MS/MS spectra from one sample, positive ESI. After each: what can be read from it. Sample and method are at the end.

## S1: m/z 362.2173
above 70% of base peak | 99.0438 [C5H7O2+]
30-70% | 97.0645 [C6H9O+],101.0589 [C5H9O2+],113.0597 [C6H9O2+],115.0756 [C6H11O2+]
10-30% | 95.0850 [C7H11+],109.1016 [C8H13+],111.0805 [C7H11O+],123.0808 [C8H11O+],131.0701 [C6H11O3+],132.1384,157.0849 [C8H13O3+],243.1561,269.3039,338.3823,344.2365
below 10% | 113.0457,133.0001,181.0860 [C10H13O3+ (loss of C7H19NO4)],181.1240,198.8891
Likely formula C17H28O7 ([M+NH4]+, ion C17H32NO7+). Confidence 0.79. RT 9.1 min.

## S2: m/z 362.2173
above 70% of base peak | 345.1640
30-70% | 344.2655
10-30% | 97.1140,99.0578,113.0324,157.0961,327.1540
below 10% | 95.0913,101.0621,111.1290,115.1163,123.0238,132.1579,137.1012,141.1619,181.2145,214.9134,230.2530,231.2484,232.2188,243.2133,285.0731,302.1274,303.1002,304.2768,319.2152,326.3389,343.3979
Composition C17H32NO7+; not identified further. This scan alone may not settle the call. RT 9.1 min.

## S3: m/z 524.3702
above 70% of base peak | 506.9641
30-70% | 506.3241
Ion formula probably C26H55NO7P+. Some main peaks are unassigned, so the spectrum may be mixed. RT 9.1 min.

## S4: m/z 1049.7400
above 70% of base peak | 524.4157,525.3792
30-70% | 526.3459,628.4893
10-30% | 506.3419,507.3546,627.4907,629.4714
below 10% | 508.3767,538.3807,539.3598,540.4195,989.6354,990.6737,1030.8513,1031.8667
Ion formula probably C52H109N2O14P2+. The selected precursor is its M+2 isotope peak. RT 9.2 min.

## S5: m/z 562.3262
above 70% of base peak | 104.1068 [C5H14NO+]
30-70% | 503.2527 [C23H45KO7P+ (loss of C3H9N)]
10-30% | 562.3246 [C26H54KNO7P+ (precursor)]
below 10% | 95.0852,97.0644,109.1011,162.9554,279.2303,293.2474,307.2632,321.2791,405.3717,419.3874,433.4065,435.3455,447.2182,449.3607,463.3776,506.2920,525.4644,543.4775,544.4818
Tentatively the lipid LPC 18:0 (C26H54NO7P, [M+K]+). Confidence 0.54. RT 9.2 min.

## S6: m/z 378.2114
above 70% of base peak | 97.0644 [C6H9O+],99.0437 [C5H7O2+]
30-70% | 101.0593 [C5H9O2+],113.0601 [C6H9O2+],115.0751 [C6H11O2+],123.0805 [C8H11O+],141.0918 [C8H13O2+]
10-30% | 96.9868,98.9961,111.0801 [C7H11O+],121.1013 [C9H13+],131.0700 [C6H11O3+],131.9182,139.0752 [C8H11O2+],140.1067,142.0990,157.0848 [C8H13O3+],224.9062,243.0926,290.2509,302.9609,348.1576,360.2657
Ion formula probably C17H32NO8+. This spectrum alone may not be enough to confirm it. Confidence 0.68. RT 9.2 min.

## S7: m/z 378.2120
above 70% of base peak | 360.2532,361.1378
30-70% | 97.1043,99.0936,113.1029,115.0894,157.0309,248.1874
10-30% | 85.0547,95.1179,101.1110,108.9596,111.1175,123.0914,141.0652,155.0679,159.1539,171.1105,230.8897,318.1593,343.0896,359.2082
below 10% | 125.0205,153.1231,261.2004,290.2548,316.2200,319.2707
Small ions: 141.0652 C6H9N2O2+, 123.0914 C7H11N2+, 111.1175 C8H15+. RT 9.4 min.

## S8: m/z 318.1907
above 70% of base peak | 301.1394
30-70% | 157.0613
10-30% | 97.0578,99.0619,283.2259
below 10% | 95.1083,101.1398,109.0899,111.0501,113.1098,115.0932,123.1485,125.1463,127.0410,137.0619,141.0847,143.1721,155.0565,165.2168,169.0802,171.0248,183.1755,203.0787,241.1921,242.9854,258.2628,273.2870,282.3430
Composition C15H28NO6+; not identified further. This scan alone may not settle the call. Some main peaks are unassigned, so the spectrum may be mixed. RT 9.4 min.

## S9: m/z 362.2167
above 70% of base peak | 99.0438 [C5H7O2+]
30-70% | 97.0646 [C6H9O+],113.0597 [C6H9O2+],115.0753 [C6H11O2+]
10-30% | 95.0491 [C6H7O+],101.0594 [C5H9O2+],109.1013 [C8H13+],111.0806 [C7H11O+],123.0807 [C8H11O+],127.0764,131.0699 [C6H11O3+],132.1384,137.0964 [C9H13O+],157.0856 [C8H13O3+],269.3035
below 10% | 139.1118 [C9H15O+],218.9455,232.0981
Likely formula C17H28O7 ([M+NH4]+, ion C17H32NO7+). Confidence 0.79. RT 9.4 min.

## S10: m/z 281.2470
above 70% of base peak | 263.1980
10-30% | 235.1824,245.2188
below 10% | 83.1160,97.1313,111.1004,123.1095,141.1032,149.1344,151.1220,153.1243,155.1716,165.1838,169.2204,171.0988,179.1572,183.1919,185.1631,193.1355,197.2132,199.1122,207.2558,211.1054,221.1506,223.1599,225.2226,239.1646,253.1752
Ion formula probably C18H33O2+. This scan alone may not settle the call. Some main peaks are unassigned, so the spectrum may be mixed. RT 9.5 min.

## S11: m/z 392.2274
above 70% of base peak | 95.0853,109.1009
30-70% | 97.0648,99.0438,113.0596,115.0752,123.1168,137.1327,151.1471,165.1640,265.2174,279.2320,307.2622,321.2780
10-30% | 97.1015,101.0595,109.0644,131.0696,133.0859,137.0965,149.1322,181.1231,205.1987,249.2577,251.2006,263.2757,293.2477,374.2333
Small ions: 165.1640 C12H21+, 149.1322 C11H17+, 137.1327 C10H17+, 137.0965 C9H13O+, 133.0859 C6H13O3+, 123.1168 C9H15+, 115.0752 C6H11O2+, 113.0596 C6H9O2+, 109.1009 C8H13+, 97.1015 C7H13+, 97.0648 C6H9O+, 95.0853 C7H11+. RT 9.5 min.

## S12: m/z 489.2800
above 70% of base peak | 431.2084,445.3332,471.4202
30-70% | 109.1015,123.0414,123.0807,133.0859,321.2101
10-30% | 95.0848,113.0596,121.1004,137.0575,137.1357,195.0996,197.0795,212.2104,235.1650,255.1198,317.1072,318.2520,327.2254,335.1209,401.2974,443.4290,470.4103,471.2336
Ion formula probably C26H42NaO7+. This scan alone may not settle the call. RT 9.5 min.

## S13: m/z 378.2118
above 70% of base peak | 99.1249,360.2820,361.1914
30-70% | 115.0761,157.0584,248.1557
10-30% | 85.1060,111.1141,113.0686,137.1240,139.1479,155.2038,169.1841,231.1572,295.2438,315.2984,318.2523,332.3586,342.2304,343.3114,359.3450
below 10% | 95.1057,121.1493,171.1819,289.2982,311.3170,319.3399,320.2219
Small ions: 139.1479 C10H19+. RT 9.6 min.

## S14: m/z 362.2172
above 70% of base peak | 97.0643 [C6H9O+],99.0438 [C5H7O2+]
30-70% | 101.0597 [C5H9O2+],113.0597 [C6H9O2+],115.0752 [C6H11O2+],123.0805 [C8H11O+],157.0868
10-30% | 109.1010 [C8H13+],111.0800 [C7H11O+],119.0852 [C9H11+],121.1015 [C9H13+],131.0701 [C6H11O3+],132.1388,141.0912 [C8H13O2+],179.1059 [C11H15O2+ (loss of C6H17NO5)],308.7234
below 10% | 112.0318,144.8776,151.9136,165.0909 [C10H13O2+ (loss of C7H19NO5)],202.8304,235.8408
Likely formula C17H28O7 ([M+NH4]+, ion C17H32NO7+). Confidence 0.79. RT 9.6 min.

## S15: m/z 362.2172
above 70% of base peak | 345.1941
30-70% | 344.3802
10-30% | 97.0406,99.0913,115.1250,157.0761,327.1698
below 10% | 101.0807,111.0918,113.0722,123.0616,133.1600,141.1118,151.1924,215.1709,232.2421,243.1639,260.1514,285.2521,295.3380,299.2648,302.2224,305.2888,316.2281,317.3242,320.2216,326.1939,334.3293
Composition C17H32NO7+; not identified further. This scan alone may not settle the call. RT 9.6 min.

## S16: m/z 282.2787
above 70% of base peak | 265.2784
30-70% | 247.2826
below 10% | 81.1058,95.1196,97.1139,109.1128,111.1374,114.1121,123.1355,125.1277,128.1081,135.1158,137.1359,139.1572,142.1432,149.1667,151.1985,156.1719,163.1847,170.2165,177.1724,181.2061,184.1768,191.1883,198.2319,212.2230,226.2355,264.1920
Ion formula probably C18H36NO+. This scan alone may not settle the call. RT 9.6 min.

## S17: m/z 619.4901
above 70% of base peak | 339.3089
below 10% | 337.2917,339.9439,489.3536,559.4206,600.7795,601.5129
Ion formula probably C36H68NaO6+. This scan alone may not settle the call. RT 9.7 min.

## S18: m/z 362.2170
above 70% of base peak | 99.0437 [C5H7O2+]
30-70% | 97.0644 [C6H9O+],101.0595 [C5H9O2+],113.0595 [C6H9O2+]
10-30% | 95.0852 [C7H11+],107.0855 [C8H11+],109.1014 [C8H13+],111.0801 [C7H11O+],115.0752 [C6H11O2+],123.0804 [C8H11O+],131.0704 [C6H11O3+],132.1384,157.0863 [C8H13O3+]
below 10% | 119.0861 [C9H11+],121.1016 [C9H13+],125.0592 [C7H9O2+],236.8770,265.1369,269.3081,269.9942
Likely formula C17H28O7 ([M+NH4]+, ion C17H32NO7+). Confidence 0.79. RT 9.8 min.

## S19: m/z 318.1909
above 70% of base peak | 99.0438 [C5H7O2+]
30-70% | 97.0645 [C6H9O+],115.0752 [C6H11O2+],157.0859 [C8H13O3+ (loss of C7H15NO3)]
10-30% | 101.0595 [C5H9O2+],113.0597 [C6H9O2+],123.0804 [C8H11O+ (loss of C7H17NO5)]
below 10% | 95.0853 [C7H11+],99.0801,107.0865,109.0647 [C7H9O+],109.1007 [C8H13+],111.0435,111.0806,121.1009,125.0598 [C7H9O2+ (loss of C8H19NO4)],127.0753 [C7H11O2+ (loss of C8H17NO4)],137.0962 [C9H13O+ (loss of C6H15NO5)],141.0909 [C8H13O2+ (loss of C7H15NO4)],142.0981,143.0700 [C7H11O3+ (loss of C8H17NO3)],145.0497 [C6H9O4+ (loss of C9H19NO2)],167.1061,169.0862 [C9H13O3+ (loss of C6H15NO3)],203.0916 [C9H15O5+ (loss of C6H13NO)],203.8849,229.1451,300.1952
Likely formula C15H24O6 ([M+NH4]+, ion C15H28NO6+). Confidence 0.87. RT 9.9 min.
Ranked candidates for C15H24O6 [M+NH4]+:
CC=COC1C(C2COC(C)(C)O2)OC2OC(C)(C)OC21 (11%)
something else (89%)

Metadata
Sample origin: Homo sapiens
Acquired on: LTQ Velos ETD
Sample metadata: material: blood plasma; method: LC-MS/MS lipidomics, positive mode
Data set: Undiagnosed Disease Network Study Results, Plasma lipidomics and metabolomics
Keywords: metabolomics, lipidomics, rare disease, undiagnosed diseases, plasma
